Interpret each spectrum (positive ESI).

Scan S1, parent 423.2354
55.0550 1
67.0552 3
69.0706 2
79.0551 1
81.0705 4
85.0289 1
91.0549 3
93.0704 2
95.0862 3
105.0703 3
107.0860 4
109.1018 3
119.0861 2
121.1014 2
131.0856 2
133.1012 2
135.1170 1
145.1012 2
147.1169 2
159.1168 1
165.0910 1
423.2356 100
Low-mass fragments fit 159.1168 C12H15+, 147.1169 C11H15+, 145.1012 C11H13+, 135.1170 C10H15+, 133.1012 C10H13+, 131.0856 C10H11+, 121.1014 C9H13+, 119.0861 C9H11+, 109.1018 C8H13+, 107.0860 C8H11+, 105.0703 C8H9+, 95.0862 C7H11+, 93.0704 C7H9+, 85.0289 C4H5O2+. Collision energy 27.5.

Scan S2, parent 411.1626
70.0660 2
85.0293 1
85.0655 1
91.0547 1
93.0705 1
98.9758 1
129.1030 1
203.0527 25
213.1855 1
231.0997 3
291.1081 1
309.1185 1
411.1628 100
C18H28NaO9+; most likely C18H28O9 as [M+Na]+. No structure assigned. Collision energy 27.5.
Fragment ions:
- 411.1628: C18H28NaO9+ precursor
- 309.1185: C12H21O9+
- 291.1081: C12H19O8+
- 231.0997: C12H16NaO3+
- 213.1855: C13H25O2+
- 203.0527: C6H12NaO6+
- 93.0705: C7H9+
- 91.0547: C7H7+
- 85.0655: C5H9O+
- 85.0293: C4H5O2+

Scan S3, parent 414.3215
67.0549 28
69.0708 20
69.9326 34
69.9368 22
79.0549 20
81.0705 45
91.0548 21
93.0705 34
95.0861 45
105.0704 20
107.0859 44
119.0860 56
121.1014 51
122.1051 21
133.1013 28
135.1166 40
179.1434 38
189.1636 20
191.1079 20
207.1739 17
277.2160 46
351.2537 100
Formula candidates: C23H44NO5+ (score 0.81, explains 69%). Top candidate: [M+H]+ of C23H43NO5. Assuming C23H44NO5+: fragment formulas: 351.2537 C21H35O4+, 207.1739 C14H23O+, 191.1079 C12H15O2+, 189.1636 C14H21+, 179.1434 C12H19O+, 135.1166 C10H15+, 133.1013 C10H13+, 121.1014 C9H13+, 119.0860 C9H11+, 107.0859 C8H11+, 105.0704 C8H9+, 95.0861 C7H11+, 93.0705 C7H9+, 91.0548 C7H7+, 81.0705 C6H9+, 79.0549 C6H7+, 69.0708 C5H9+, 67.0549 C5H7+. Collision energy 27.5.

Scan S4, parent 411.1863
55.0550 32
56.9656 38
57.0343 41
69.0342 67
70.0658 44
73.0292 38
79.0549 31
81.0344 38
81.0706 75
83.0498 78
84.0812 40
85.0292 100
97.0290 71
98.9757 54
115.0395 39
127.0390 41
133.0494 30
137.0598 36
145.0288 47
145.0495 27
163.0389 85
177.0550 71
Low-mass fragments fit 127.0390 C6H7O3+, 115.0395 C5H7O3+, 97.0290 C5H5O2+, 84.0812 C5H10N+, 83.0498 C5H7O+, 79.0549 C6H7+. Collision energy 27.5.

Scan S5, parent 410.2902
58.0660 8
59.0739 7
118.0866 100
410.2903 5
Ion formula probably C23H40NO5+. Collision energy 27.5.
Fragment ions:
- 410.2903: C23H40NO5+ precursor
- 118.0866: C5H12NO2+
- 58.0660: C3H8N+

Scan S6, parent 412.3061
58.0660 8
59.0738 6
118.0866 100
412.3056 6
Ion formula probably C23H42NO5+. Class: Carboxylic acids and derivatives. Collision energy 27.5.
Fragment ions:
- 412.3056: C23H42NO5+ precursor
- 118.0866: C5H12NO2+
- 58.0660: C3H8N+

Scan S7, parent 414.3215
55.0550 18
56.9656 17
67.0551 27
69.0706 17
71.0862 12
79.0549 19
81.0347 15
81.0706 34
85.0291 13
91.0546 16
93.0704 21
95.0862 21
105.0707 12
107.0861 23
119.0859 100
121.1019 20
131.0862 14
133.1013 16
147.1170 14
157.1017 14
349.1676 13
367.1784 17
C23H44NO5+; most likely C23H40O5 as [M+NH4]+. No structure assigned. Collision energy 27.5.
Fragment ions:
- 157.1017: C12H13+
- 147.1170: C11H15+
- 133.1013: C10H13+
- 131.0862: C10H11+
- 121.1019: C9H13+
- 119.0859: C9H11+
- 107.0861: C8H11+
- 105.0707: C8H9+
- 95.0862: C7H11+
- 93.0704: C7H9+
- 91.0546: C7H7+
- 85.0291: C4H5O2+
- 81.0706: C6H9+
- 79.0549: C6H7+
- 71.0862: C5H11+
- 69.0706: C5H9+
- 67.0551: C5H7+
- 55.0550: C4H7+
Candidates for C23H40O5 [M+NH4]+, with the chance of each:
- Radiclonic acid, CCC(C)CC(C)CC(CO)CC(C)C=C(C)C=C(CC(C)C(=O)O)C(=O)O (0.22)
- other (0.78)

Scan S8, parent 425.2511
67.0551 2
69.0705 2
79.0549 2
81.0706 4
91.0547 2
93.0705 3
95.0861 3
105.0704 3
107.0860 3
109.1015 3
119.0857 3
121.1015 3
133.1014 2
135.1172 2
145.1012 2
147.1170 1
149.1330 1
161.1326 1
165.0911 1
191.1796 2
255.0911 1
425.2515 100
Low-mass fragments fit 161.1326 C12H17+, 149.1330 C11H17+, 147.1170 C11H15+, 145.1012 C11H13+, 135.1172 C10H15+, 133.1014 C10H13+, 121.1015 C9H13+, 119.0857 C9H11+, 109.1015 C8H13+, 107.0860 C8H11+, 105.0704 C8H9+, 95.0861 C7H11+, 93.0705 C7H9+, 91.0547 C7H7+, 79.0549 C6H7+. Collision energy 27.5.

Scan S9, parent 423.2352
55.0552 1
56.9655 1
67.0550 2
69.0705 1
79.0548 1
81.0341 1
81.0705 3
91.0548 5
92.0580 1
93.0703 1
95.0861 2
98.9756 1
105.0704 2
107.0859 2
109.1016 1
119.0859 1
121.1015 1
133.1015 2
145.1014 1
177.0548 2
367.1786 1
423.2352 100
Low-mass fragments fit 145.1014 C11H13+, 133.1015 C10H13+, 121.1015 C9H13+, 119.0859 C9H11+, 109.1016 C8H13+, 107.0859 C8H11+, 105.0704 C8H9+, 95.0861 C7H11+, 93.0703 C7H9+, 91.0548 C7H7+, 81.0341 C5H5O+, 79.0548 C6H7+. Collision energy 27.5.

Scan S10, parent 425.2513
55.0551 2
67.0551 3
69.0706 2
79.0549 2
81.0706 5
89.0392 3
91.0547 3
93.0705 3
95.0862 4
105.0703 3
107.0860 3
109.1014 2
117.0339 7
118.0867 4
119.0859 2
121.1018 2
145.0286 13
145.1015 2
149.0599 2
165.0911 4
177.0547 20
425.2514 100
Low-mass fragments fit 145.1015 C11H13+, 121.1018 C9H13+, 119.0859 C9H11+, 118.0867 C5H12NO2+, 109.1014 C8H13+, 107.0860 C8H11+, 105.0703 C8H9+, 93.0705 C7H9+, 91.0547 C7H7+, 89.0392 C7H5+. Collision energy 27.5.

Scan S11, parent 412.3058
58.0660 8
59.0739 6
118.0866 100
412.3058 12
Ion formula probably C23H42NO5+. Class: Carboxylic acids and derivatives. Collision energy 27.5.
Fragment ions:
- 412.3058: C23H42NO5+ precursor
- 118.0866: C5H12NO2+
- 58.0660: C3H8N+

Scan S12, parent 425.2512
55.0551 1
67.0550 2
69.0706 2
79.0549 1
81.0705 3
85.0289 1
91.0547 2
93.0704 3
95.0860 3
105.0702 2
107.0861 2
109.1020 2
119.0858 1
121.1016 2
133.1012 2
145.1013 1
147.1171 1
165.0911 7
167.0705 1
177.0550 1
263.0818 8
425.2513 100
Low-mass fragments fit 147.1171 C11H15+, 145.1013 C11H13+, 133.1012 C10H13+, 121.1016 C9H13+, 119.0858 C9H11+, 107.0861 C8H11+, 105.0702 C8H9+, 95.0860 C7H11+, 93.0704 C7H9+, 91.0547 C7H7+, 85.0289 C4H5O2+. Collision energy 27.5.

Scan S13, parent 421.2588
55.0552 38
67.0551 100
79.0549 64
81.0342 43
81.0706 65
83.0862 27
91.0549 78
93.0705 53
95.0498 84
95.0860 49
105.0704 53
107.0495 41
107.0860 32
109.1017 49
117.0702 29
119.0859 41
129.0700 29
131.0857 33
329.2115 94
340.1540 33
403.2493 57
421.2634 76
Precursor loses H2O to 403.2493. Low-mass fragments fit 131.0857 C10H11+, 129.0700 C10H9+, 119.0859 C9H11+, 117.0702 C9H9+, 109.1017 C8H13+, 107.0860 C8H11+, 107.0495 C7H7O+, 105.0704 C8H9+, 95.0860 C7H11+, 95.0498 C6H7O+, 93.0705 C7H9+, 91.0549 C7H7+. Collision energy 27.5.

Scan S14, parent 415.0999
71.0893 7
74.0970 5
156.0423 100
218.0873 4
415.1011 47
Formula candidates: C17H23N2O6S2+ (score 0.10, explains 64%). Collision energy 27.5.

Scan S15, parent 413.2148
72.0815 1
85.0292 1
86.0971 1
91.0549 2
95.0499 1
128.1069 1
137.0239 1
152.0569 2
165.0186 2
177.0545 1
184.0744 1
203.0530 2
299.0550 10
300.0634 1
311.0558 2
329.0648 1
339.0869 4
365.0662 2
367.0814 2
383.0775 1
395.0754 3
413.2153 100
Low-mass fragments fit 128.1069 C7H14NO+, 91.0549 C7H7+. Collision energy 27.5.

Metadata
Source given for the study: Phyllostachys edulis
Acquired on: Q Exactive
Study: Reference metabolome of Phyllostachys edulis, several tissues, redundant spectra removed
